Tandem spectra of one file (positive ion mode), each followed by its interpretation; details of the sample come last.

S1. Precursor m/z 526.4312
57.0704/0.24 = C4H9+
62.9245/0.01
69.0699/0.02
71.0858/0.26 = C5H11+
73.0651/0.04 = C4H9O+
79.9731/0.01
83.0857/0.02
85.1013/0.21 = C6H13+
87.0442/0.03
89.0598/1.00
97.1013/0.02
99.1167/0.02
107.0706/0.02
113.1322/0.04
117.0909/0.03
127.1484/0.02
133.0859/0.73
135.1016/0.01
151.0970/0.02
177.1122/0.17
183.2106/0.04
221.1377/0.03
239.1484/0.04 = C10H23O6+
270.0647/0.02
271.2639/0.02
283.1754/0.03
315.2896/0.02
327.2018/0.16 = C14H31O8+ (C13H29N lost)
348.6715/0.01
436.4929/0.02
447.3446/0.02
509.4048/0.06 = C27H57O8+ (NH3 lost)
522.5445/0.02
Call: Tentatively CCCCCCCCCCCCCOCCOCCOCCOCCOCCOCCOCCO or a related isomer (C27H56O8, [M+NH4]+). Class: Organooxygen compounds. Confidence 0.69. It comes off at 7.4 min.
Candidates for C27H56O8 [M+NH4]+, with the chance of each: CCCCCCCCCCCCCOCCOCCOCCOCCOCCOCCOCCO: 0.69 | CC(C)CCCCCCCCCCOCCOCCOCCOCCOCCOCCOCCO: 0.04 | other: 0.27

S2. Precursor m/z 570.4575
57.0704/0.22 = C4H9+
71.0858/0.28 = C5H11+
84.0658/0.06
84.9112/0.06
85.1011/0.20 = C6H13+
89.0598/1.00 = C4H9O2+
133.0857/0.63 = C6H13O3+
152.1801/0.06
177.1121/0.16 = C8H17O4+
183.2115/0.07 = C13H27+
371.2277/0.07 = C16H35O9+ (C13H29N lost)
374.8397/0.06
Call: Tentatively CCCCCCCCCCCCCOCCOCCOCCOCCOCCOCCOCCOCCO or a related isomer (C29H60O9, [M+NH4]+). Class: Organooxygen compounds. Confidence 0.54. It comes off at 7.4 min.
Candidates for C29H60O9 [M+NH4]+, with the chance of each: CCCCCCCCCCCCCOCCOCCOCCOCCOCCOCCOCCOCCO: 0.54 | CC(C)CCCCCCCCCCOCCOCCOCCOCCOCCOCCOCCOCCO: 0.05 | CCCCCCCCCCCC(C)OCCOCCOCCOCCOCCOCCOCCOCCO: 0.04 | other: 0.37

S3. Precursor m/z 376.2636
51.0526/0.05
51.9520/0.06
51.9716/0.05
57.0672/0.05
86.0601/1.00 = C4H8NO+
119.0855/0.41 = C9H11+
133.1018/0.07 = C10H13+
145.1013/0.75 = C11H13+
159.1169/0.29 = C12H15+
250.0565/0.07
267.7970/0.06
376.2644/0.14 = C26H34NO+ (precursor)
Call: Tentative composition C26H34NO+. Confidence 0.58. It comes off at 7.4 min.

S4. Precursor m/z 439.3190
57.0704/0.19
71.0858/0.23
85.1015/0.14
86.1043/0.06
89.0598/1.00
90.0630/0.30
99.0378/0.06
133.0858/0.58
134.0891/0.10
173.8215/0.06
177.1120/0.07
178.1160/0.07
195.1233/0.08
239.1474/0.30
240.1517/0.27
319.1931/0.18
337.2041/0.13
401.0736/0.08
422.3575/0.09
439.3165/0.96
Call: Low-mass fragments fit 133.0858 C6H13O3+, 89.0598 C4H9O2+, 85.1015 C6H13+, 71.0858 C5H11+, 57.0704 C4H9+. It comes off at 7.4 min.

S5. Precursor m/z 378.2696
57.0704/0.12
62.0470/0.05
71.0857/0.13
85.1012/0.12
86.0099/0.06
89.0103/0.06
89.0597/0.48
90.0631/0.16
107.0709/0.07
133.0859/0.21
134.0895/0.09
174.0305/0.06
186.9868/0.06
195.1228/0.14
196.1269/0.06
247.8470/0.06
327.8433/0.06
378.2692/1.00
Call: Low-mass fragments fit 133.0859 C6H13O3+, 89.0597 C4H9O2+, 85.1012 C6H13+, 71.0857 C5H11+, 57.0704 C4H9+. It comes off at 7.5 min.

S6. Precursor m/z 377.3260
54.9483/0.06
57.0486/0.06
57.0703/0.27 = C4H9+
71.0858/0.20 = C5H11+
85.1014/0.08 = C6H13+
89.0598/1.00
107.0704/0.13 = C4H11O3+
133.0859/0.37
151.0971/0.10 = C6H15O4+
195.1228/0.22 = C8H19O5+ (C13H26 lost)
217.7735/0.07
Call: Tentatively 2-[2-[2-(2-tridecoxyethoxy)ethoxy]ethoxy]ethanol, CCCCCCCCCCCCCOCCOCCOCCOCCO or a related isomer (C21H44O5, [M+H]+). Confidence 0.58. It comes off at 7.6 min.
Candidates for C21H44O5 [M+H]+, with the chance of each: 2-[2-[2-(2-tridecoxyethoxy)ethoxy]ethoxy]ethanol, CCCCCCCCCCCCCOCCOCCOCCOCCO: 0.58 | other: 0.42

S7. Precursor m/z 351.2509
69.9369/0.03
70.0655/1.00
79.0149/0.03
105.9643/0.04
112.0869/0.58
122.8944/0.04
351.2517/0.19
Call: Low-mass fragments fit 112.0869 C5H10N3+, 70.0655 C4H8N+. It comes off at 7.6 min.

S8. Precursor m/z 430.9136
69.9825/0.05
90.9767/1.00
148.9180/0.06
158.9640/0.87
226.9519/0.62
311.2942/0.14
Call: Reads as salt cluster ion (C6H6O12Na7+). Confidence 0.84. It comes off at 7.7 min.

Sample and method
Acquired on: Q Exactive
Preparation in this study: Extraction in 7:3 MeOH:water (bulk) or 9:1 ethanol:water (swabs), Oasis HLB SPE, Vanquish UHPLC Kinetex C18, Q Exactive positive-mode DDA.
Run details: method: C18 reversed-phase, positive mode, Q Exactive DDA; run type: pooled QC
Study: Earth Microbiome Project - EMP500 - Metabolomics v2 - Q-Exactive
